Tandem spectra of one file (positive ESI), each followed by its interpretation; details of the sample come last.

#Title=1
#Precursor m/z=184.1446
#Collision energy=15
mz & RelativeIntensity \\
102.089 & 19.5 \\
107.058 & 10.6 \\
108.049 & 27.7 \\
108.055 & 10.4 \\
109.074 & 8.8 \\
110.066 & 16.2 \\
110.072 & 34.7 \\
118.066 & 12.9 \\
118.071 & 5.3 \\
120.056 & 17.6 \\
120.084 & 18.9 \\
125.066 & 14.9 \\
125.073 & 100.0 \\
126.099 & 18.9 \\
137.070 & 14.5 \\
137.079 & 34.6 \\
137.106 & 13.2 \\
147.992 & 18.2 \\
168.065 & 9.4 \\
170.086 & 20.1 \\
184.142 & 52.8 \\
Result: Losses from the precursor: C3H9N to 125.073. RT 8.3 min.

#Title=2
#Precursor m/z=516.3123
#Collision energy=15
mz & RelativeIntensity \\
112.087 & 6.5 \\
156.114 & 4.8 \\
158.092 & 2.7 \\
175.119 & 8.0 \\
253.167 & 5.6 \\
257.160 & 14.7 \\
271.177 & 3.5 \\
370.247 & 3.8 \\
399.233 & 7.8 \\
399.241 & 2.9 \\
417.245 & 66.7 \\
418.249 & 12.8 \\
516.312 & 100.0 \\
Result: C22H42N7O7+; most likely C22H41N7O7 as [M+H]+. No structure assigned. Estimated probability 0.87. RT 9.0 min.
Annotated peaks: 516.312 = C22H42N7O7+ (precursor); 417.245 = C17H33N6O6+; 271.177 = C12H23N4O3+; 257.160 = C11H21N4O3+; 253.167 = C12H21N4O2+; 175.119 = C6H15N4O2+; 158.092 = C6H12N3O2+; 156.114 = C7H14N3O+; 112.087 = C5H10N3+

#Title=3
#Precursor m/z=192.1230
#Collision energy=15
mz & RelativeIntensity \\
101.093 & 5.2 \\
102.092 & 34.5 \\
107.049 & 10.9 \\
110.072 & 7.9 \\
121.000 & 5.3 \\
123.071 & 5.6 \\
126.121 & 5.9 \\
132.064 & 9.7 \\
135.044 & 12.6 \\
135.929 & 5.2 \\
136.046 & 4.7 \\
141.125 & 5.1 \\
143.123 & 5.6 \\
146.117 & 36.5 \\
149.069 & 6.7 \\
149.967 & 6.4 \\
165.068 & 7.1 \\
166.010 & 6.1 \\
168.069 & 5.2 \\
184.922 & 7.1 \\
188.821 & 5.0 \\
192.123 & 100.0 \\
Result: Ion formula probably C8H18NO4+. This scan alone may not settle the call. RT 8.8 min.

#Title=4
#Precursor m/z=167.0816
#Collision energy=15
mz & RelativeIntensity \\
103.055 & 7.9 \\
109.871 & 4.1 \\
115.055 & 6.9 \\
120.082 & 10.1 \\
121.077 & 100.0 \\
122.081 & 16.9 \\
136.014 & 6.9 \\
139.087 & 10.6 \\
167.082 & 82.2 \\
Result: Ion formula probably C8H11N2O2+. This scan alone may not settle the call. Estimated probability 0.85. RT 7.1 min.
Annotated peaks: 167.082 = C8H11N2O2+ (precursor); 139.087 = C7H11N2O+; 121.077 = C7H9N2+

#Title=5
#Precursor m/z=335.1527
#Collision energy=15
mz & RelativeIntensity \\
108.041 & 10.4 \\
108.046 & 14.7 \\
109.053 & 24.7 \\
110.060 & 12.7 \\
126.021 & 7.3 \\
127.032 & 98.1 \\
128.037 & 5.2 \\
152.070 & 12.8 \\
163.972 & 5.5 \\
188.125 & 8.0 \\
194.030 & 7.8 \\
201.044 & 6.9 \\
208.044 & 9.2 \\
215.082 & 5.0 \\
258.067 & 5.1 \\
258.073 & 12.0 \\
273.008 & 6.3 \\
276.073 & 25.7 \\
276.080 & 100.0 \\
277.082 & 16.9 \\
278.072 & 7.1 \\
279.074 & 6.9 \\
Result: Losses from the precursor: C3H9N to 276.080. Small ions: 110.060 C6H8NO+. Ranked ion formulas (unconfirmed): C16H23N4O2S+ 0.14. RT 8.1 min.

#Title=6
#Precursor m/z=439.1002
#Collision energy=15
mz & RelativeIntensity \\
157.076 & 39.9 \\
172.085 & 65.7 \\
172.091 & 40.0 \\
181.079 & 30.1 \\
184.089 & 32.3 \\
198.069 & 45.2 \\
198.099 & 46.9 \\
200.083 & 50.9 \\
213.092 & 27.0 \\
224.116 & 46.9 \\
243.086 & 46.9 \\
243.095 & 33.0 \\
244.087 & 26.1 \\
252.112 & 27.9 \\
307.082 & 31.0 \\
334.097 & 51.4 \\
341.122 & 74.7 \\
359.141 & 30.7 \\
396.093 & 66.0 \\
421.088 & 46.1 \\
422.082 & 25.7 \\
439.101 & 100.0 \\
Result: C17H20N4O8P+; most likely C17H19N4O8P as [M+H]+. No structure assigned. RT 7.8 min.

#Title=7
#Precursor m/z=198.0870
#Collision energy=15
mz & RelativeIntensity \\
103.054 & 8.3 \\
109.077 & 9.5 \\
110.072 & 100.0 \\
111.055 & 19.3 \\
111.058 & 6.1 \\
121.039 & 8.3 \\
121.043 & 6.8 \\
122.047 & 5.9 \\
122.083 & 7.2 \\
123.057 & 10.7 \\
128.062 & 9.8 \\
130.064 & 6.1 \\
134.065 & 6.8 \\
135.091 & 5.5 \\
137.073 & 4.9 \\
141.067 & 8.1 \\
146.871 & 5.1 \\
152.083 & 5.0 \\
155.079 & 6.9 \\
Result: Likely N-Acetylhistidine, CC(=O)NC(Cc1cnc[nH]1)C(=O)O (C8H11N3O3, [M+H]+). Likely class: Carboxylic acids and derivatives. This scan alone may not settle the call. Estimated probability 0.81. RT 8.8 min.
Annotated peaks: 141.067 = C6H9N2O2+ from *C(Cc1cnc[nH]1)C(=O)O; 111.055 = C5H7N2O+; 110.072 = C5H8N3+ histidine immonium; 109.077 = C6H9N2+
Candidates for C8H11N3O3 [M+H]+, with the chance of each: 0.81 N-Acetylhistidine, CC(=O)NC(Cc1cnc[nH]1)C(=O)O; 0.19 none of these

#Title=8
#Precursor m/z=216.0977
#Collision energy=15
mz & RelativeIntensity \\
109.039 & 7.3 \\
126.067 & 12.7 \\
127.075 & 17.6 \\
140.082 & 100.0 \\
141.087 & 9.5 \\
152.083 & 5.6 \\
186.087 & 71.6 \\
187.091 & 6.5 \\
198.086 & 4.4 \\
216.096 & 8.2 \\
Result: Losses from the precursor: CH2O to 186.087. Ranked ion formulas (unconfirmed): C8H14N3O4+ 0.88. If right, neutral C8H13N3O4, [M+H]+. Under C8H14N3O4+: peaks explained: 186.087 C7H12N3O3+, 152.083 C7H10N3O+, 140.082 C6H10N3O+, 127.075 C7H11O2+, 126.067 C5H8N3O+, 109.039 C5H5N2O+. RT 8.9 min.

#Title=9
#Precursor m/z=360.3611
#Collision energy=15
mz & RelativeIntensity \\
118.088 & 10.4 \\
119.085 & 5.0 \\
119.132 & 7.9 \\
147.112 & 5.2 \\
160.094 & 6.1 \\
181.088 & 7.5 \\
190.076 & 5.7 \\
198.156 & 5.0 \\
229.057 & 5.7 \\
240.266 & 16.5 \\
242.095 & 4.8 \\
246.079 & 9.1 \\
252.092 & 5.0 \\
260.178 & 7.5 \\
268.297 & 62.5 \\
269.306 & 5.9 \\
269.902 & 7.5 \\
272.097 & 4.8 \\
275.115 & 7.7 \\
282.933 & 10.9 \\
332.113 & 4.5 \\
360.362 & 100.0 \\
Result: Ion formula probably C25H46N+. RT 7.8 min.

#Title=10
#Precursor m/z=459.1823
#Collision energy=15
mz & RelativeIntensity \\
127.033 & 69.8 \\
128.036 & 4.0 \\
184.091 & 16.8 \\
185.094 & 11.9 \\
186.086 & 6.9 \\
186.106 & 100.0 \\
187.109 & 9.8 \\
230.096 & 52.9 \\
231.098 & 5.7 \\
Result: Ion formula probably C18H31N6O4S2+. Estimated probability 0.57. RT 9.1 min.
Annotated peaks: 230.096 = C9H16N3O2S+; 186.106 = C8H16N3S+; 185.094 = C11H11N3+•; 184.091 = C8H14N3S+; 127.033 = C5H7N2S+

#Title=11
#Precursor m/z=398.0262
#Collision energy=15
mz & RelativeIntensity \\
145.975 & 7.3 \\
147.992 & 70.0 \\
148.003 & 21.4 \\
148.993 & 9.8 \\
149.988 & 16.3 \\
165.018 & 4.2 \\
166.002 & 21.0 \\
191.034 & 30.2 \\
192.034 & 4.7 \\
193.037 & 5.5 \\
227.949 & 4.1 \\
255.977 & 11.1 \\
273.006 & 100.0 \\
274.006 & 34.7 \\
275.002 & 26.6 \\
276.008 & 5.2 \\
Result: Ranked ion formulas (unconfirmed): C15H13FN3O5S2+ 0.21. RT 8.1 min.

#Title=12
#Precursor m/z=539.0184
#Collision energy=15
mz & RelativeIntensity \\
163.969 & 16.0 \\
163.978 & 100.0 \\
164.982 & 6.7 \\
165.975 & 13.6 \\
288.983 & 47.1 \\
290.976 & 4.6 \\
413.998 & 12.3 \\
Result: Likely inorganic or metal-containing ion. Estimated probability 0.80. RT 8.5 min.

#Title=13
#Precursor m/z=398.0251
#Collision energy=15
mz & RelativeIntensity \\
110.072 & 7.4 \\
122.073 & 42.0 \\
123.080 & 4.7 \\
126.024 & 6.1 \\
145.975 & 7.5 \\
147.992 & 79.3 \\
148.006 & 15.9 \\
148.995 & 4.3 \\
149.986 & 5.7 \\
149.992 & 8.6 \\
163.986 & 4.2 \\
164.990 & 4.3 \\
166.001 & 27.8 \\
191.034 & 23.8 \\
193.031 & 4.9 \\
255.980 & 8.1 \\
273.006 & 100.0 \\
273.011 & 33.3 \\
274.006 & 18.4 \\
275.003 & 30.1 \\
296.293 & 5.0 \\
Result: Ranked ion formulas (unconfirmed): C15H10F2N3O6S+ 0.08. RT 8.5 min.

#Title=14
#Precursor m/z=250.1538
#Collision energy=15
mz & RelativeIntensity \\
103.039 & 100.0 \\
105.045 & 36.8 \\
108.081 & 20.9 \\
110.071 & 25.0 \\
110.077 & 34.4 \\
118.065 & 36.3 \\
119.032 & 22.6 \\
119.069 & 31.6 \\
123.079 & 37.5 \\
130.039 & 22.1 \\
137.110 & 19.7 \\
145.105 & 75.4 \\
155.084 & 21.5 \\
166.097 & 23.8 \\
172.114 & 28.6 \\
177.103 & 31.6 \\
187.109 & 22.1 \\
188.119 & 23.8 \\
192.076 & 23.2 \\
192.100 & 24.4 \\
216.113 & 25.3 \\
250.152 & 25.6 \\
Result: Small ions: 166.097 C8H12N3O+, 118.065 C8H8N+, 110.071 C5H8N3+, 108.081 C7H10N+, 105.045 C6H5N2+. RT 8.8 min.

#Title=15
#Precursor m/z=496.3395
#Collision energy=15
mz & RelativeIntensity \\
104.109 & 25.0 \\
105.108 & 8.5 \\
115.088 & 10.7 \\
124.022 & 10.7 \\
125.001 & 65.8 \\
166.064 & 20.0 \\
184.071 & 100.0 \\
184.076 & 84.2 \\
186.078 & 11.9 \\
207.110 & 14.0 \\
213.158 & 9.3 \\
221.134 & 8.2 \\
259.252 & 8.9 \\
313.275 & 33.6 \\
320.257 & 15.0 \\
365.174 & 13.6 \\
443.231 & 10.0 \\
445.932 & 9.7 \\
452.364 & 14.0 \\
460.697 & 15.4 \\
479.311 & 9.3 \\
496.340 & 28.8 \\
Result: Composition C24H51NO7P+; not identified further. This scan alone may not settle the call. RT 7.8 min.

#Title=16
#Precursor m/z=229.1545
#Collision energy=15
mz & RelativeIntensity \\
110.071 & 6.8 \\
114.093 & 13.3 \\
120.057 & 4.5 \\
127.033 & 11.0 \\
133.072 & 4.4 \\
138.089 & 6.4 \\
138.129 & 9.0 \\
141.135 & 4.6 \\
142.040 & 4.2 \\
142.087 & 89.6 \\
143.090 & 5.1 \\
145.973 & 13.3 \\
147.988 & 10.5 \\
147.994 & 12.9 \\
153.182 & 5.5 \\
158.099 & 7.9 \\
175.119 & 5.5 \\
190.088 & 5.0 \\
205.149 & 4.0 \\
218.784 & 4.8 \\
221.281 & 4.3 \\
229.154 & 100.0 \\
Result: Small ions: 142.087 C7H12NO2+. RT 8.4 min.

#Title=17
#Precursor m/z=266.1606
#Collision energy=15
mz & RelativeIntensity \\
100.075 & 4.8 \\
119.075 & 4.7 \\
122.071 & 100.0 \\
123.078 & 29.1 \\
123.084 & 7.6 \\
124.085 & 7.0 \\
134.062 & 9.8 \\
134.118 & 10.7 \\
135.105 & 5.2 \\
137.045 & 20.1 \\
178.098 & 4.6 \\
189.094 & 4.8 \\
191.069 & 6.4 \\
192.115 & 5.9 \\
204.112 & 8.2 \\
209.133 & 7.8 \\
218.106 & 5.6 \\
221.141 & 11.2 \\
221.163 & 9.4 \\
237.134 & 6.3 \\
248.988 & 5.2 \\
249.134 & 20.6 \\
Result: Losses from the precursor: CH3NO to 221.141. Small ions: 134.118 C6H16NO2+. RT 7.3 min.

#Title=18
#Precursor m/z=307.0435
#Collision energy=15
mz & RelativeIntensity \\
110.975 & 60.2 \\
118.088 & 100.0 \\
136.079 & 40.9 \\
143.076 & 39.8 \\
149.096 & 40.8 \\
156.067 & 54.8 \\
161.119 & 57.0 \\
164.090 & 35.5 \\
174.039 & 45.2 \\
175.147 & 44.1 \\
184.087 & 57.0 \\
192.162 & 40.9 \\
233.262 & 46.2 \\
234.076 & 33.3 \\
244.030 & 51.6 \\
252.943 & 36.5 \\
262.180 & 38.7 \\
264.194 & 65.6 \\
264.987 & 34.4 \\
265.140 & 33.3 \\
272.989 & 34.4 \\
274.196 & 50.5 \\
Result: Not annotated. RT 7.6 min.

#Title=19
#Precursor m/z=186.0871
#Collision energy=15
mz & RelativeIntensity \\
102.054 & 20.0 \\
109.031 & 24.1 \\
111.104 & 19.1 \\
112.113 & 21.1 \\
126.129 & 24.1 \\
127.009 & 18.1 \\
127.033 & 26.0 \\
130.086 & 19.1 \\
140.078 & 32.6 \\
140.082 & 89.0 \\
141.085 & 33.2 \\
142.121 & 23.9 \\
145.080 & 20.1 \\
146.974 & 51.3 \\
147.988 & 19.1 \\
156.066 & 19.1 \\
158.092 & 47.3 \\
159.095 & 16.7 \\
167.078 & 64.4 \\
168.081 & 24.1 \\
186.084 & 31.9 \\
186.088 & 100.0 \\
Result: Ion formula probably C7H12N3O3+. RT 8.5 min.

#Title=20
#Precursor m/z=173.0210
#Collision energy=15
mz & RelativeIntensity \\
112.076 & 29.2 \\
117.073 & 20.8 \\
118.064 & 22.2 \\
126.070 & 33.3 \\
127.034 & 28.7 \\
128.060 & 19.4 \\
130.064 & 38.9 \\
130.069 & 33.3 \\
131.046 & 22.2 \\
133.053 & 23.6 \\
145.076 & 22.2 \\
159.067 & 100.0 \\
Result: No confident match or formula. RT 9.4 min.

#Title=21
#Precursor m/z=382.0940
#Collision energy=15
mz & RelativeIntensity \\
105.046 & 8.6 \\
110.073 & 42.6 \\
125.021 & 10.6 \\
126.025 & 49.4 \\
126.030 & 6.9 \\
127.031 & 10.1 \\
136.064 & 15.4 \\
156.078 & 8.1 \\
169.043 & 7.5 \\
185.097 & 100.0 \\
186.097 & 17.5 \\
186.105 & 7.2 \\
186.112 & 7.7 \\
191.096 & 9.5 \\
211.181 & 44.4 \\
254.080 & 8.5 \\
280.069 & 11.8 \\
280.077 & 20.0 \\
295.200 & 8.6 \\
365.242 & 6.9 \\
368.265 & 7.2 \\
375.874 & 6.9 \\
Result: Small ions: 105.046 C6H5N2+. RT 8.9 min.

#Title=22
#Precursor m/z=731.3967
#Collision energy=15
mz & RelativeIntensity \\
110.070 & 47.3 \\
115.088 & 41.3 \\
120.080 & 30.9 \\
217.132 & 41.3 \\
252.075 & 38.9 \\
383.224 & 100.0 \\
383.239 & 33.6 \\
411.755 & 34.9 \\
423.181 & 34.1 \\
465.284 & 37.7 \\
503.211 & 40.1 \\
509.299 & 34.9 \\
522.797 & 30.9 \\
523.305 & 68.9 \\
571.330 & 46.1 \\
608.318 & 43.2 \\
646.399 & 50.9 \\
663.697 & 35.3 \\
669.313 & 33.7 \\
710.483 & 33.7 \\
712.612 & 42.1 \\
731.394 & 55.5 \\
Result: Small ions: 115.088 C5H11N2O+. The spectrum may be mixed. RT 9.2 min.

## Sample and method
Acquired on: Waters SYNAPT G2-S
